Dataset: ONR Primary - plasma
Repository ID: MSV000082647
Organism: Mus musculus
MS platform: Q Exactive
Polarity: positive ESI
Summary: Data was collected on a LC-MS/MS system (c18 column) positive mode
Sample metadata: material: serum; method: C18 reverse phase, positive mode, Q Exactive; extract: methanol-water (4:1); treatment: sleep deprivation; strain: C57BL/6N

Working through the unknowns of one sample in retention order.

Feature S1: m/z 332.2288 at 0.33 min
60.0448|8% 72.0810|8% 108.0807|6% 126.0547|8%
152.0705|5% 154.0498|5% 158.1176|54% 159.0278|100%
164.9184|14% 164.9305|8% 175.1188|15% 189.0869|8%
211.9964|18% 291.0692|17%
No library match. No confident formula. By mass alone: 152.0705 C8H10NO2+, 126.0547 C6H8NO2+, 108.0807 C7H10N+, 72.0810 C4H10N+, 60.0448 C2H6NO+.

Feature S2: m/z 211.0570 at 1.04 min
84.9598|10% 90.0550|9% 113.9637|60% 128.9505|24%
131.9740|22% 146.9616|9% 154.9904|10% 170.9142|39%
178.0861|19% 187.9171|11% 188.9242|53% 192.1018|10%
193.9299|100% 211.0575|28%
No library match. No confident formula.

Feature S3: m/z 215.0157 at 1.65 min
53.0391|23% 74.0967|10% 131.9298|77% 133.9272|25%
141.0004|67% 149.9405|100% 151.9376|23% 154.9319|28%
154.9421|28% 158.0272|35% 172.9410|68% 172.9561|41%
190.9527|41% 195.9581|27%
Reads as inorganic or metal-containing ion. Confidence 0.80.

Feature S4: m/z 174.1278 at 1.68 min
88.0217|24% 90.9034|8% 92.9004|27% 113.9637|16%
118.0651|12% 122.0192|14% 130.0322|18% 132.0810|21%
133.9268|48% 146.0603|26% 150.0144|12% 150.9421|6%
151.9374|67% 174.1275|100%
Best ion formula, uncertain: C12H16N+. The call may need more than this one scan. Some main peaks are unassigned, so the spectrum may be mixed.

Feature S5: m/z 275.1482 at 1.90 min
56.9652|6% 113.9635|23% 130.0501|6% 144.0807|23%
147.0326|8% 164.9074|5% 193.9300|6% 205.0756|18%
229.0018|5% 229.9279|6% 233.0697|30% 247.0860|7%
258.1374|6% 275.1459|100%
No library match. No confident formula. By mass alone: 144.0807 C10H10N+.

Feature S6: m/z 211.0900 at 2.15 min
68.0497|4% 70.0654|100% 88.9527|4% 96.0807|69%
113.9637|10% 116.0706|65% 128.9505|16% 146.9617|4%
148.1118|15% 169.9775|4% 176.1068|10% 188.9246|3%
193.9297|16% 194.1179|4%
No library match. No confident formula. By mass alone: 148.1118 C10H14N+, 96.0807 C6H10N+, 70.0654 C4H8N+. Commonly read as 70.0654 (proline immonium), though other structures fit.

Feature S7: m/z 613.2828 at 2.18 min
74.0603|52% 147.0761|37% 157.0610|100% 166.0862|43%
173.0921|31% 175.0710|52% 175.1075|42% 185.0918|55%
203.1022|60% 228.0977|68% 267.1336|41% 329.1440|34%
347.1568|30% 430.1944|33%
Likely formula C26H40N6O11 ([M+H]+, ion C26H41N6O11+). Confidence 0.90.
Structure candidates for C26H40N6O11 [M+H]+, most likely first: CC(NC(=O)C(CO)NC(=O)C(N)CO)C(=O)NC(C(=O)NC(C(=O)NC(Cc1ccccc1)C(=O)O)C(C)O)C(C)O (in silico): 0.20; not listed: 0.80
Peaks: 347.1568: C13H23N4O7+; 329.1440: C12H25O10+; 267.1336: C13H19N2O4+; 228.0977: C9H14N3O4+; 203.1022: C8H15N2O4+; 185.0918: C8H13N2O3+; 175.1075: C7H15N2O3+; 175.0710: C6H11N2O4+; 173.0921: C7H13N2O3+; 166.0862: C9H12NO2+; 157.0610: C6H9N2O3+; 147.0761: C5H11N2O3+; 74.0603: C3H8NO+

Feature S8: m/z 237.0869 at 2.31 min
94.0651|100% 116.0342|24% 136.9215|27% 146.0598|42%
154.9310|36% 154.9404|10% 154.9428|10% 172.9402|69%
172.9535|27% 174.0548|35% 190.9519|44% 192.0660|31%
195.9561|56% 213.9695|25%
Likely formula C11H12N2O4 ([M+H]+, ion C11H13N2O4+). Some main peaks are unassigned, so the spectrum may be mixed.

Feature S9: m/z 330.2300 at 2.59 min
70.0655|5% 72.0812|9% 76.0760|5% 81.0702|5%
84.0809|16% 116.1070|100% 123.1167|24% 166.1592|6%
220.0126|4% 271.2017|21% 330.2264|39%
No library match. Formula candidates: C16H33N3O2P+ (score 0.71, explains 83%). If right, neutral C16H32N3O2P, [M+H]+. By mass alone: 166.1592 C11H20N+, 123.1167 C9H15+, 116.1070 C6H14NO+, 84.0809 C5H10N+, 76.0760 C3H10NO+, 72.0812 C4H10N+. Commonly read as 84.0809 (lysine or pipecolate immonium), though other structures fit.

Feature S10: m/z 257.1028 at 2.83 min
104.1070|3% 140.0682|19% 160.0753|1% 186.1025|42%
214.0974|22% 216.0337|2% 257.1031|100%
[M+H]+ of C13H12N4O2, probably Lumiflavin, Cc1cc2nc3c(O)nc(=O)nc-3n(C)c2cc1C. Class: Pteridines and derivatives. Confidence 0.81.
Structure candidates for C13H12N4O2 [M+H]+, most likely first: Lumiflavin, Cc1cc2nc3c(O)nc(=O)nc-3n(C)c2cc1C: 0.81; not listed: 0.19
Peaks: 257.1031: C13H13N4O2+ (precursor); 214.0974: C12H12N3O+ (HNCO lost); 186.1025: C11H12N3+ (C2HNO2 lost); 140.0682: C5H8N4O+•

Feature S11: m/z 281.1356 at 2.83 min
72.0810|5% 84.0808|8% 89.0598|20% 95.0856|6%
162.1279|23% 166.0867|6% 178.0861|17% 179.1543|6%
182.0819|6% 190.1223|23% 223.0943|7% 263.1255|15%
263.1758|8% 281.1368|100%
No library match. No confident formula. Precursor loses H2O to 263.1255. By mass alone: 162.1279 C11H16N+, 95.0856 C7H11+, 89.0598 C4H9O2+, 84.0808 C5H10N+, 72.0810 C4H10N+. Commonly read as 89.0598 (polyethylene glycol unit), 84.0808 (lysine or pipecolate immonium), though other structures fit.

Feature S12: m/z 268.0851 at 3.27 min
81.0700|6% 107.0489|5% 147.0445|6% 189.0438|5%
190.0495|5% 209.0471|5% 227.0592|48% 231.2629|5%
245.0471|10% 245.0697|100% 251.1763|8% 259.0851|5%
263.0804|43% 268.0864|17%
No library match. No confident formula. By mass alone: 107.0489 C7H7O+, 81.0700 C6H9+.

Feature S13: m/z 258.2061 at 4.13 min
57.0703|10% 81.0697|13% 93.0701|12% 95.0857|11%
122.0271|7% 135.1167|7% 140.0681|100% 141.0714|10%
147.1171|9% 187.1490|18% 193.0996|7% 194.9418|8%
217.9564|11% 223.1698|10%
Best ion formula, uncertain: C14H28NO3+. Some main peaks are unassigned, so the spectrum may be mixed.

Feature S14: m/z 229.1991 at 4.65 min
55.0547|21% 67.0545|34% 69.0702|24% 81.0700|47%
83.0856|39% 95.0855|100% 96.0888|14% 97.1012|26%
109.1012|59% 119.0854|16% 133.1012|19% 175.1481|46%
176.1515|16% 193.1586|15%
The ion is C13H26NO2+. The selected precursor is its M+1 isotope peak. Confidence 0.98.

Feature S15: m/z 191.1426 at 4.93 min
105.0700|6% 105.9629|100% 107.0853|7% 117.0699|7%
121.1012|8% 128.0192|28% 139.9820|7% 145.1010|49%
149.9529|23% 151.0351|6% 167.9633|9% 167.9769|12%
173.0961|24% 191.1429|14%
Best ion formula, uncertain: C13H19O+. Some main peaks are unassigned, so the spectrum may be mixed.

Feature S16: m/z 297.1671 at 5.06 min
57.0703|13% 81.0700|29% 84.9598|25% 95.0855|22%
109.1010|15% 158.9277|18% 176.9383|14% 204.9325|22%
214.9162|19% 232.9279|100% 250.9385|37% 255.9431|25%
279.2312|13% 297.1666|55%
The ion is C14H26NaO5+. This ion alone may not settle the call. Some main peaks are unassigned, so the spectrum may be mixed.

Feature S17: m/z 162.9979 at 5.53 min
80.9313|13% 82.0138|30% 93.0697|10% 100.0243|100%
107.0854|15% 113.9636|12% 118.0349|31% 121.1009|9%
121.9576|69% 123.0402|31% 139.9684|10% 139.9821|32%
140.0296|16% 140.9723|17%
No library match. No confident formula.

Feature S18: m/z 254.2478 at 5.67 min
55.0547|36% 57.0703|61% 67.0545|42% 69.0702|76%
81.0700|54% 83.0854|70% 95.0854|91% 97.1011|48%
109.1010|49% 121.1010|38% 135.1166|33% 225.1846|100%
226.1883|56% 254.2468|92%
The ion is C16H32NO+. Confidence 1.00.
Peaks: 254.2468: C16H32NO+ (precursor); 135.1166: C10H15+ (C6H17NO lost); 121.1010: C9H13+ (C7H19NO lost); 109.1010: C8H13+ (C8H19NO lost); 97.1011: C7H13+ (C9H19NO lost); 95.0854: C7H11+ (C9H21NO lost); 83.0854: C6H11+ (C10H21NO lost); 81.0700: C6H9+ (C10H23NO lost); 69.0702: C5H9+ (C11H23NO lost); 67.0545: C5H7+ (C11H25NO lost); 57.0703: C4H9+ (C12H23NO lost); 55.0547: C4H7+ (C12H25NO lost)

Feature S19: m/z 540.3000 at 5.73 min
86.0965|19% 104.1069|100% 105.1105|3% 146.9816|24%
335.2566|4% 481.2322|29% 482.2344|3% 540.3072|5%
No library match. No confident formula. By mass alone: 104.1069 C5H14NO+, 86.0965 C5H12N+. Commonly read as 104.1069 (choline), 86.0965 (leucine or isoleucine immonium), though other structures fit.

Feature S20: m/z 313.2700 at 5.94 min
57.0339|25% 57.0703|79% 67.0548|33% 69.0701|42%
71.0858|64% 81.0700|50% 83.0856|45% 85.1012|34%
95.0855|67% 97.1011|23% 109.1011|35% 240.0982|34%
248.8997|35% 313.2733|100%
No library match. No confident formula. By mass alone: 109.1011 C8H13+, 97.1011 C7H13+, 95.0855 C7H11+, 85.1012 C6H13+, 83.0856 C6H11+, 81.0700 C6H9+, 71.0858 C5H11+, 69.0701 C5H9+, 67.0548 C5H7+, 57.0703 C4H9+, 57.0339 C3H5O+.

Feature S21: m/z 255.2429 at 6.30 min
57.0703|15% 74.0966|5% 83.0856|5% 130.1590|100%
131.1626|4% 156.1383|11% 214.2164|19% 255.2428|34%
Likely formula C15H30N2O ([M+H]+, ion C15H31N2O+). Confidence 0.85.
Peaks: 255.2428: C15H31N2O+ (precursor); 214.2164: C13H28NO+ (C2H3N lost); 156.1383: C9H18NO+ (C6H13N lost); 130.1590: C8H20N+ (C7H11NO lost); 83.0856: C6H11+ (C9H20N2O lost); 74.0966: C4H12N+ (C11H19NO lost); 57.0703: C4H9+ (C11H22N2O lost)

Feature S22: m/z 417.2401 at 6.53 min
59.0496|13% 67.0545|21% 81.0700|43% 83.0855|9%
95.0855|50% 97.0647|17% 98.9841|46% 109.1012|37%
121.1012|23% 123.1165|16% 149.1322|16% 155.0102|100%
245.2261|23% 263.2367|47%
Best ion formula, uncertain: C21H38O6P+. Confidence 0.64.
Structure candidates for C21H37O6P [M+H]+, most likely first: CPA(18:2(9Z,12Z)/0:0), CCCCCC=CCC=CCCCCCCCC(=O)OCC1COP(=O)(O)O1: 0.43; not listed: 0.57
Peaks: 263.2367: C18H31O+ (C3H7O5P lost); 245.2261: C18H29+ (C3H9O6P lost); 155.0102: C3H8O5P+; 149.1322: C11H17+; 123.1165: C9H15+; 121.1012: C9H13+; 109.1012: C8H13+; 98.9841: H4O4P+; 97.0647: C6H9O+; 95.0855: C7H11+; 83.0855: C6H11+; 81.0700: C6H9+; 67.0545: C5H7+; 59.0496: C3H7O+

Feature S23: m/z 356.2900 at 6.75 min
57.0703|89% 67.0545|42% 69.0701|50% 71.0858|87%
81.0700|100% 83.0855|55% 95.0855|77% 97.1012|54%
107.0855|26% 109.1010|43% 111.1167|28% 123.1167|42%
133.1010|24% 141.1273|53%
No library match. Formula candidates: C19H38N3O3+ (score 0.57, explains 97%). If right, neutral C19H37N3O3, [M+H]+. Under C19H38N3O3+: fragment formulas: 141.1273 C9H17O+, 133.1010 C10H13+, 123.1167 C9H15+, 111.1167 C8H15+, 109.1010 C8H13+, 107.0855 C8H11+, 97.1012 C7H13+, 95.0855 C7H11+, 83.0855 C6H11+, 81.0700 C6H9+, 71.0858 C5H11+, 69.0701 C5H9+, 67.0545 C5H7+, 57.0703 C4H9+.

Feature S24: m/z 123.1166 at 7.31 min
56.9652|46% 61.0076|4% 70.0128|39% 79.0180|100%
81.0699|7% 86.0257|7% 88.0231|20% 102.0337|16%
Best ion formula, uncertain: C9H15+. Some main peaks are unassigned, so the spectrum may be mixed.

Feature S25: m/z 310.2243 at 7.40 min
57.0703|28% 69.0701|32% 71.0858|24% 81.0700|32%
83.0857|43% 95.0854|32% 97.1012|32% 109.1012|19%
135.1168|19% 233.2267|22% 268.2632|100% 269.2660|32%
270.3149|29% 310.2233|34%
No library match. No confident formula. By mass alone: 135.1168 C10H15+, 109.1012 C8H13+, 97.1012 C7H13+, 95.0854 C7H11+, 83.0857 C6H11+, 81.0700 C6H9+, 71.0858 C5H11+, 69.0701 C5H9+, 57.0703 C4H9+.

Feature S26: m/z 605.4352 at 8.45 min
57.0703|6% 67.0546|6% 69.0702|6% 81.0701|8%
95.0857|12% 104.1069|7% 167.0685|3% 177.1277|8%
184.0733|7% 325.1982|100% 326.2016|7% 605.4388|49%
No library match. No confident formula. By mass alone: 104.1069 C5H14NO+, 95.0857 C7H11+, 81.0701 C6H9+, 69.0702 C5H9+, 67.0546 C5H7+, 57.0703 C4H9+.

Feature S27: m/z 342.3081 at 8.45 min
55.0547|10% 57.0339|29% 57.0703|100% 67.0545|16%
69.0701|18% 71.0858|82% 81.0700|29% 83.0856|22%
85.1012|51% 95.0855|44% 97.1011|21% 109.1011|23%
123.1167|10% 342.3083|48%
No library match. No confident formula. By mass alone: 123.1167 C9H15+, 109.1011 C8H13+, 97.1011 C7H13+, 95.0855 C7H11+, 85.1012 C6H13+, 83.0856 C6H11+, 81.0700 C6H9+, 71.0858 C5H11+, 69.0701 C5H9+, 67.0545 C5H7+, 57.0703 C4H9+, 57.0339 C3H5O+, 55.0547 C4H7+.

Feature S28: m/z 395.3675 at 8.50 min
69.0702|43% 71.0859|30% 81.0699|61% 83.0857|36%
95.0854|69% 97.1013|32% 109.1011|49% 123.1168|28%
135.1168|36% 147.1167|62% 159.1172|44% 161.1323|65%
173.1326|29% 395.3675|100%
Likely formula C29H50O2 ([M+H-2H2O]+, ion C29H47+). Class: Steroids and steroid derivatives. Confidence 0.84.
Peaks: 395.3675: C29H47+ (precursor); 173.1326: C13H17+; 161.1323: C12H17+; 159.1172: C12H15+; 147.1167: C11H15+; 135.1168: C10H15+; 123.1168: C9H15+; 109.1011: C8H13+; 97.1013: C7H13+; 95.0854: C7H11+; 83.0857: C6H11+; 81.0699: C6H9+; 71.0859: C5H11+; 69.0702: C5H9+

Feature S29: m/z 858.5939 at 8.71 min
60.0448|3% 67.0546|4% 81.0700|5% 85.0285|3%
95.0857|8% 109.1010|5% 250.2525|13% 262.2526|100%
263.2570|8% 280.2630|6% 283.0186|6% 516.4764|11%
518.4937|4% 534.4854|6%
A weak lead: Hex2Cer 34:3;O2, C46H83NO13, [M+H]+. Confidence 0.65.
Peaks: 516.4764: C34H62NO2+; 280.2630: C18H34NO+; 262.2526: C18H32N+; 250.2525: C17H32N+; 109.1010: C8H13+; 95.0857: C7H11+; 81.0700: C6H9+; 67.0546: C5H7+
